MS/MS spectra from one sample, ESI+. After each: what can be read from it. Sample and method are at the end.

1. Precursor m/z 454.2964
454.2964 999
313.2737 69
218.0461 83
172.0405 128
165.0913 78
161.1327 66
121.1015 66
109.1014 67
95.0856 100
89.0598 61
By mass alone: 161.1327 C12H17+, 121.1015 C9H13+, 109.1014 C8H13+, 95.0856 C7H11+, 89.0598 C4H9O2+. Possible markers: 89.0598 (polyethylene glycol unit). No confident formula. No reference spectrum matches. RT 5.7 min.

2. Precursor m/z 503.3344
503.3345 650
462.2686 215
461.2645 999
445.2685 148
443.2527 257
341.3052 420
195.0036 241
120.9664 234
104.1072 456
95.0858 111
Best ion formula, uncertain: C28H48NaO6+. This scan alone may not settle the call. Some main peaks are unassigned, so the spectrum may be mixed. RT 5.8 min.

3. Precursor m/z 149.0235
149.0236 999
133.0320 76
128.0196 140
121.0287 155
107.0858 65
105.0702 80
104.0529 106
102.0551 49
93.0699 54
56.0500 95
The ion is C8H5O3+. This scan alone may not settle the call. RT 5.8 min.

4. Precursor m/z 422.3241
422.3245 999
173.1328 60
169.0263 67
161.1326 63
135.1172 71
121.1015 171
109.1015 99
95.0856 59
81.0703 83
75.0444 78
Likely formula C23H45NO4 ([M+Na]+, ion C23H45NNaO4+). Likely class: Carboxylic acids and derivatives. This ion alone may not settle the call. RT 5.8 min.
Peak formulas, by exact mass: 75.0444 C3H7O2+ | 81.0703 C6H9+ | 95.0856 C7H11+ | 109.1015 C8H13+ | 121.1015 C9H13+ | 135.1172 C10H15+ | 161.1326 C12H17+ | 173.1328 C13H17+ | 422.3245 C23H45NNaO4+ precursor

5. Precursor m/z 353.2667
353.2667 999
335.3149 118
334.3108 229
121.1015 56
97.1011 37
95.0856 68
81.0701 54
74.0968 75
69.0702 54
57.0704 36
Likely formula C19H38O4 ([M+Na]+, ion C19H38NaO4+). Likely class: Fatty Acyls. This ion alone may not settle the call. RT 5.9 min.
Peak formulas, by exact mass: 57.0704 C4H9+ | 69.0702 C5H9+ | 81.0701 C6H9+ | 95.0856 C7H11+ | 97.1011 C7H13+ | 121.1015 C9H13+ | 353.2667 C19H38NaO4+ precursor

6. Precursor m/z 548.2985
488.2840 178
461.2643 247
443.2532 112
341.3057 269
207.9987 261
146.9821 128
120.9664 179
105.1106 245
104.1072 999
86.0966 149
A weak lead: LPS 18:0, C24H48NO9P, [M+Na]+. RT 5.9 min.
Peak formulas, by exact mass: 86.0966 C5H12N+ | 104.1072 C5H14NO+ | 146.9821 C2H5NaO4P+ | 207.9987 C3H8NNaO6P+ | 341.3057 C21H41O3+ | 443.2532 C21H41NaO6P+ | 461.2643 C21H43NaO7P+ loss of C3H5NO2

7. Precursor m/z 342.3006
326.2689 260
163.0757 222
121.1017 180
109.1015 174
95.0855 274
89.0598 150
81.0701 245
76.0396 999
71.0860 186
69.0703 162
[M+H]+ of C20H39NO3; a weak lead is N-octadecanoyl-glycine, CCCCCCCCCCCCCCCCCC(=O)NCC(=O)O or something close to it. Likely class: Carboxylic acids and derivatives. RT 5.9 min.
Possible structures for C20H39NO3 [M+H]+ (probability): N-octadecanoyl-glycine, CCCCCCCCCCCCCCCCCC(=O)NCC(=O)O: 0.69 | other: 0.31
Peak formulas, by exact mass: 69.0703 C5H9+ | 71.0860 C5H11+ | 76.0396 C2H6NO2+ | 81.0701 C6H9+ | 95.0855 C7H11+ | 109.1015 C8H13+ | 121.1017 C9H13+ | 326.2689 C19H36NO3+ loss of CH4

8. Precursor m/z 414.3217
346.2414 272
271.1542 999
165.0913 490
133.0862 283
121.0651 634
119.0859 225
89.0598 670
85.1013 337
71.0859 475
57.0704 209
[M+NH4]+ of C23H40O5; a weak lead is nonoxynol 4, CCCCCCCCCc1ccc(OCCOCCOCCOCCO)cc1 or something close to it. RT 5.9 min.
Possible structures for C23H40O5 [M+NH4]+ (probability): CCCCCCC(C)(C)c1ccc(OCCOCCOCCOCCO)cc1: 0.30 | nonoxynol 4, CCCCCCCCCc1ccc(OCCOCCOCCOCCO)cc1: 0.19 | other: 0.51
Peak formulas, by exact mass: 57.0704 C4H9+ | 71.0859 C5H11+ | 85.1013 C6H13+ | 119.0859 C9H11+ | 121.0651 C8H9O+ | 165.0913 C10H13O2+ | 271.1542 C14H23O5+

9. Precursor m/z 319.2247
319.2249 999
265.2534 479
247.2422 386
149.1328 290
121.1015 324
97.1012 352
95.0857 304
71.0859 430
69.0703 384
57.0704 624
Best ion formula, uncertain: C18H32NaO3+. RT 5.9 min.
Peak formulas, by exact mass: 57.0704 C4H9+ | 69.0703 C5H9+ | 71.0859 C5H11+ | 95.0857 C7H11+ | 97.1012 C7H13+ | 121.1015 C9H13+ | 149.1328 C11H17+ | 319.2249 C18H32NaO3+ precursor

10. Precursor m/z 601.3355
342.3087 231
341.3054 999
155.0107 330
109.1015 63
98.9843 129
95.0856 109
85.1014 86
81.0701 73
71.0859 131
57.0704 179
Probably LPI 18:0, C27H53O12P, as [M+H]+. RT 5.9 min.
Peak formulas, by exact mass: 57.0704 C4H9+ | 71.0859 C5H11+ | 81.0701 C6H9+ | 85.1014 C6H13+ | 95.0856 C7H11+ | 98.9843 H4O4P+ | 109.1015 C8H13+ | 155.0107 C3H8O5P+ | 341.3054 C21H41O3+

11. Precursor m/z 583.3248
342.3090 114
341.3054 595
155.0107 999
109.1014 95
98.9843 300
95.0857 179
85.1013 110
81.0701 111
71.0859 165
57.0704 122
Probably LPI 18:0, C27H53O12P, as [M+H-H2O]+. RT 5.9 min.
Peak formulas, by exact mass: 57.0704 C4H9+ | 71.0859 C5H11+ | 81.0701 C6H9+ | 85.1013 C6H13+ | 95.0857 C7H11+ | 98.9843 H4O4P+ | 109.1014 C8H13+ | 155.0107 C3H8O5P+ | 341.3054 C21H41O3+

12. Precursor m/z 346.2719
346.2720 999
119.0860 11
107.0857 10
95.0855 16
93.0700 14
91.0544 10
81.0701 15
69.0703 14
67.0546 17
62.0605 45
A weak lead: NAE 18:2, C20H37NO2, [M+Na]+. RT 5.9 min.
Peak formulas, by exact mass: 62.0605 C2H8NO+ | 67.0546 C5H7+ | 69.0703 C5H9+ | 81.0701 C6H9+ | 91.0544 C7H7+ | 93.0700 C7H9+ | 95.0855 C7H11+ | 107.0857 C8H11+ | 119.0860 C9H11+ | 346.2720 C20H37NNaO2+ precursor

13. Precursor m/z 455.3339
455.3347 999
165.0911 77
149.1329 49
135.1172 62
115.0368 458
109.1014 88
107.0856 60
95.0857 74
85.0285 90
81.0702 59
Best ion formula, uncertain: C24H48NaO6+. This scan alone may not settle the call. RT 5.9 min.
Peak formulas, by exact mass: 81.0702 C6H9+ | 85.0285 C4H5O2+ | 95.0857 C7H11+ | 107.0856 C8H11+ | 109.1014 C8H13+ | 115.0368 C3H8NaO3+ | 135.1172 C10H15+ | 149.1329 C11H17+ | 165.0911 C10H13O2+ | 455.3347 C24H48NaO6+ precursor

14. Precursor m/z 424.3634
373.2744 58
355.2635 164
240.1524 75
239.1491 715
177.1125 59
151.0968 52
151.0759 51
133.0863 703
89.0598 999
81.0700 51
Likely Laureth-5, CCCCCCCCCCCCOCCOCCOCCOCCOCCO or a close isomer (C22H46O6, [M+NH4]+). Likely class: Organooxygen compounds. RT 6.0 min.
Possible structures for C22H46O6 [M+NH4]+ (probability): Laureth-5, CCCCCCCCCCCCOCCOCCOCCOCCOCCO: 0.75 | other: 0.25
Peak formulas, by exact mass: 81.0700 C6H9+ | 151.0759 C9H11O2+ | 151.0968 C6H15O4+ | 239.1491 C10H23O6+

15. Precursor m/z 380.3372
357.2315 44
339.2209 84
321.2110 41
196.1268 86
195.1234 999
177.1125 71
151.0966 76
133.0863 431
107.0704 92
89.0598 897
[M+NH4]+ of C20H42O5; a weak lead is 3,6,9,12-Tetraoxatetracosan-1-ol, CCCCCCCCCCCCOCCOCCOCCOCCO or something close to it. Likely class: Organooxygen compounds. RT 6.0 min.
Possible structures for C20H42O5 [M+NH4]+ (probability): 3,6,9,12-Tetraoxatetracosan-1-ol, CCCCCCCCCCCCOCCOCCOCCOCCO: 0.69 | 2-[2-[2-(2-dodecan-2-yloxyethoxy)ethoxy]ethoxy]ethanol, CCCCCCCCCCC(C)OCCOCCOCCOCCO: 0.09 | 2-[2-[2-(2-dodecan-3-yloxyethoxy)ethoxy]ethoxy]ethanol, CCCCCCCCCC(CC)OCCOCCOCCOCCO: 0.06 | other: 0.16
Peak formulas, by exact mass: 107.0704 C4H11O3+ | 151.0966 C6H15O4+ | 195.1234 C8H19O5+

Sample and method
Organism or sample type: Homo sapiens
Instrument: Q Exactive
Preparation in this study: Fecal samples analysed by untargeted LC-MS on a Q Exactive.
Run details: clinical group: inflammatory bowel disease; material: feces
Dataset: IBD Stool Samples Metabolomics
